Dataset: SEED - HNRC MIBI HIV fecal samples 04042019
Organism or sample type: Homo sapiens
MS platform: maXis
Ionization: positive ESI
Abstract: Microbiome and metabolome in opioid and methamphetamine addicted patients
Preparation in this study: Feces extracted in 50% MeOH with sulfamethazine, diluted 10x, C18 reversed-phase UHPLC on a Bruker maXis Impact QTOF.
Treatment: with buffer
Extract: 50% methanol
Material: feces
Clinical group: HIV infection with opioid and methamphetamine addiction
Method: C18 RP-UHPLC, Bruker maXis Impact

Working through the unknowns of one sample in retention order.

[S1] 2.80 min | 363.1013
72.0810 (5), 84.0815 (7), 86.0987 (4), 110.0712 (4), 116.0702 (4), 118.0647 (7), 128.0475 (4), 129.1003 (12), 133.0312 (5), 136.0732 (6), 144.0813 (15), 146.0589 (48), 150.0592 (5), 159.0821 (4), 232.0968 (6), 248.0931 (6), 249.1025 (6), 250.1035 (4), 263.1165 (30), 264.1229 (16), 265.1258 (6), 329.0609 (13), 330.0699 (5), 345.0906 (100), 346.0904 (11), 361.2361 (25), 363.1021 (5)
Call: Losses from the precursor: H2O to 345.0906. Small ions: 118.0647 C8H8N+, 72.0810 C4H10N+. Ranked ion formulas (unconfirmed): C17H19N2O5S+ 0.16. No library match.

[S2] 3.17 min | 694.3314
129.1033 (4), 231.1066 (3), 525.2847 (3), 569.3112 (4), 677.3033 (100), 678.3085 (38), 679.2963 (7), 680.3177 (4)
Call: Ion formula probably C26H57NNaO16S+. Another ion of the same compound would help confirm this.
Peak formulas, by exact mass: 569.3112 C24H50NaO13+; 677.3033 C26H54NaO16S+ loss of NH3

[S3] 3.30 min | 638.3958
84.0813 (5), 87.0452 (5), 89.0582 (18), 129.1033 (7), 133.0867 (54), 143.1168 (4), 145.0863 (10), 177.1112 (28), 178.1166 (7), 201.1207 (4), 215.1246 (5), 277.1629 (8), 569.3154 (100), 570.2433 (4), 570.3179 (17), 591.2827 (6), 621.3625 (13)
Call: Ion formula probably C27H60NO15+. This scan alone may not settle the call. Much of the strong signal is not assigned to this ion.

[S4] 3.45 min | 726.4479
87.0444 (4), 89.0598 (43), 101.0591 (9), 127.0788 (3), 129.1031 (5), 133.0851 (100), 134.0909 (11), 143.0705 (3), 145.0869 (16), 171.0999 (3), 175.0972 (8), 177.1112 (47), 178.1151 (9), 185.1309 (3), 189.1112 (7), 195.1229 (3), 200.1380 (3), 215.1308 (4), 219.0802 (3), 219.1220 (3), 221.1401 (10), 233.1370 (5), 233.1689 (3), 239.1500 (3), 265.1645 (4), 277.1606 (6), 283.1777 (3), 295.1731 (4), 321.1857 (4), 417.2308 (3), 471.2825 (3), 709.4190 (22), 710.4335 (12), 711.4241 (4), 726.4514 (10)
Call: Likely formula C31H64O17 ([M+NH4]+, ion C31H68NO17+).
Ranked candidates for C31H64O17 [M+NH4]+: OCCOCCOCCOCCOCCOCCOCCOCC(O)COCCOCCOCCOCCOCCOCCOCCO (in silico): 0.10; something else: 0.90
Peak formulas, by exact mass: 87.0444 C4H7O2+; 89.0598 C4H9O2+; 101.0591 C5H9O2+; 133.0851 C6H13O3+; 177.1112 C8H17O4+; 189.1112 C9H17O4+; 221.1401 C13H19NO2+•; 233.1370 C11H21O5+; 709.4190 C31H65O17+ loss of NH3; 726.4514 C31H68NO17+ (precursor)

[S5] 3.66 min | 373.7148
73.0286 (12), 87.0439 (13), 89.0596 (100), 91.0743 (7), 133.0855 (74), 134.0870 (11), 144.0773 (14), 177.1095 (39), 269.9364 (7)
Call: Small ions: 133.0855 C6H13O3+, 89.0596 C4H9O2+, 87.0439 C4H7O2+, 73.0286 C3H5O2+. Commonly read as 133.0855 (polyethylene glycol unit), 89.0596 (polyethylene glycol unit), though other structures fit. No formula scored well. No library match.

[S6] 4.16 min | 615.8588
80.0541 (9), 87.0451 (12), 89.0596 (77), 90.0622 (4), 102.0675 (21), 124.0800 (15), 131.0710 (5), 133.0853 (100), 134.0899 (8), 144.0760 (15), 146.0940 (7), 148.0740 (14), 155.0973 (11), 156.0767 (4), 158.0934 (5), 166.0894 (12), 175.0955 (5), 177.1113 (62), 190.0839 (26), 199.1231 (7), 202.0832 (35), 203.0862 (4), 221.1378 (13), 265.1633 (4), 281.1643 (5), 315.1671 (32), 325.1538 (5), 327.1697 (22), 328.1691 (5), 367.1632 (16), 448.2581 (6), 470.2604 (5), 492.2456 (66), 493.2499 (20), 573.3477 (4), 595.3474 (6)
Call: Small ions: 144.0760 C5H10N3O2+, 89.0596 C4H9O2+. Commonly read as 89.0596 (polyethylene glycol unit), though other structures fit. No formula scored well. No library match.

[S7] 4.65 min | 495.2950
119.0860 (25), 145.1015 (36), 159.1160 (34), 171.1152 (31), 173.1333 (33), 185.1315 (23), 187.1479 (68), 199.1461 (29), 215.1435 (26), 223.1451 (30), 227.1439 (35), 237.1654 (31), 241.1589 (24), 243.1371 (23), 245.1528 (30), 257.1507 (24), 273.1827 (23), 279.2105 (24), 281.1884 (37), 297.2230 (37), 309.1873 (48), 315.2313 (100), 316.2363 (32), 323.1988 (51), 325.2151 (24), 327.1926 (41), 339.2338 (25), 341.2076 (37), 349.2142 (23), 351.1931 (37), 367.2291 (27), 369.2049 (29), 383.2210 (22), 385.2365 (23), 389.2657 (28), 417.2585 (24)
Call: Losses from the precursor: C6H12O6 to 315.2313. Small ions: 159.1160 C12H15+, 145.1015 C11H13+. No formula scored well. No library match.

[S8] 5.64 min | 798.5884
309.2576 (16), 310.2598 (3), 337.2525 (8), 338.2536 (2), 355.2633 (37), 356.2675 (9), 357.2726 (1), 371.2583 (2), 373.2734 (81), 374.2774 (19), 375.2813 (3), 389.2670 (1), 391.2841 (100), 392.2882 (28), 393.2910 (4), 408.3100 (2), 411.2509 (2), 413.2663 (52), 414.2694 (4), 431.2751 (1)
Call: Tentatively 12-Ketolithocholic acid, CC(CCC(=O)O)C1CCC2C3CCC4CC(O)CCC4(C)C3CC(=O)C12C or a related isomer (C24H38O4, [2M+NH4]+). Another ion of the same compound would help confirm this.
Peak formulas, by exact mass: 309.2576 C23H33+; 337.2525 C24H33O+; 355.2633 C24H35O2+; 373.2734 C24H37O3+; 391.2841 C24H39O4+; 413.2663 C26H37O4+

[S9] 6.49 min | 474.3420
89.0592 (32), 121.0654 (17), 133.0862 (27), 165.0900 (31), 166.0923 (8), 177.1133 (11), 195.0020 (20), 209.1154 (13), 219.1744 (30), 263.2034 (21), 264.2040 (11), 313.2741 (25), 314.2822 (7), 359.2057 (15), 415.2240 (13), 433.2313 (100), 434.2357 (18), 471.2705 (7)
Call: Likely formula C25H44O7 ([M+NH4]+, ion C25H48NO7+).

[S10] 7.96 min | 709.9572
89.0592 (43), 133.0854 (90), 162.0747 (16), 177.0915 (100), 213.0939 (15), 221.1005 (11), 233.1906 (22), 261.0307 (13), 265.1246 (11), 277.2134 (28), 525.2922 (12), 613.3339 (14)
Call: Small ions: 133.0854 C6H13O3+, 89.0592 C4H9O2+. Commonly read as 133.0854 (polyethylene glycol unit), 89.0592 (polyethylene glycol unit), though other structures fit. No formula scored well. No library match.

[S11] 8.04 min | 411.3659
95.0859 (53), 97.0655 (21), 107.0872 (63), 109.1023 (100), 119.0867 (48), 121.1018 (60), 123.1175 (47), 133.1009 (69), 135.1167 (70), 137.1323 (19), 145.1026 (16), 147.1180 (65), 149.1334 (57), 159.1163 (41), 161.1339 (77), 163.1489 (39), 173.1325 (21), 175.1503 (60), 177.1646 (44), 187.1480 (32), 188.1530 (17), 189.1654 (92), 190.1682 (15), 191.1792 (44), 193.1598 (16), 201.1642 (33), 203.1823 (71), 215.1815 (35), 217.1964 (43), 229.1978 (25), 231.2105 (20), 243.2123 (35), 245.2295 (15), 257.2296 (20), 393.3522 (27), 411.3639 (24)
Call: Small ions: 173.1325 C13H17+, 159.1163 C12H15+, 137.1323 C10H17+, 135.1167 C10H15+, 133.1009 C10H13+, 95.0859 C7H11+. No formula scored well. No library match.

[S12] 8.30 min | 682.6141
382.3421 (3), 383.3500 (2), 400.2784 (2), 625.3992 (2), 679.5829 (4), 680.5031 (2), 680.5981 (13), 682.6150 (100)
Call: Ranked ion formulas (unconfirmed): C45H80NO3+ 0.39. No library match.

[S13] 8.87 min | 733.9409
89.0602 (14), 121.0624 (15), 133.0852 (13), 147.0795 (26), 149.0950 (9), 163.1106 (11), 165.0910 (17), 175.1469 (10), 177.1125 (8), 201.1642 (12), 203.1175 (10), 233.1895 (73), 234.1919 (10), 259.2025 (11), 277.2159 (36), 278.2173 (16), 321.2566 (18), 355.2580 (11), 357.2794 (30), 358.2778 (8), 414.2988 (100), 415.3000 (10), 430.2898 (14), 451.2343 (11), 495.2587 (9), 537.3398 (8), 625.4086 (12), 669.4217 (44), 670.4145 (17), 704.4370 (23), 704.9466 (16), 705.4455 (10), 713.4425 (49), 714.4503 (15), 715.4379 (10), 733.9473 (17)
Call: Small ions: 165.0910 C10H13O2+, 89.0602 C4H9O2+. No formula scored well. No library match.

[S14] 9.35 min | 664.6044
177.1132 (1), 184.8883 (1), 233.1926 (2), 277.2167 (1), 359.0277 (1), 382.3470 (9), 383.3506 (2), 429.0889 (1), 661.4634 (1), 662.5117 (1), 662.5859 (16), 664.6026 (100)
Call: Ranked ion formulas (unconfirmed): C45H78NO2+ 0.50. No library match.

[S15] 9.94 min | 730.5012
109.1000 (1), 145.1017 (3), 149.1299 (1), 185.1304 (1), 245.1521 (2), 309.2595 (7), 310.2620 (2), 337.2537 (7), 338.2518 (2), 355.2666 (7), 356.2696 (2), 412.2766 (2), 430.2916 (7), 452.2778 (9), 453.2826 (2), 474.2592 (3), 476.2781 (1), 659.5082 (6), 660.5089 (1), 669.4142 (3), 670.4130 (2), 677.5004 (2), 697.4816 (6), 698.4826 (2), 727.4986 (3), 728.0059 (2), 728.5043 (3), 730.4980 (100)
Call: Ion formula probably C39H73NO9P+.

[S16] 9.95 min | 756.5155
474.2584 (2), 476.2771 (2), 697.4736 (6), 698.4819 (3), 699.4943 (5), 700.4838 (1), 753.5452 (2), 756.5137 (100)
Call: Ranked ion formulas (unconfirmed): C39H76NNaO9P+ 0.26. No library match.
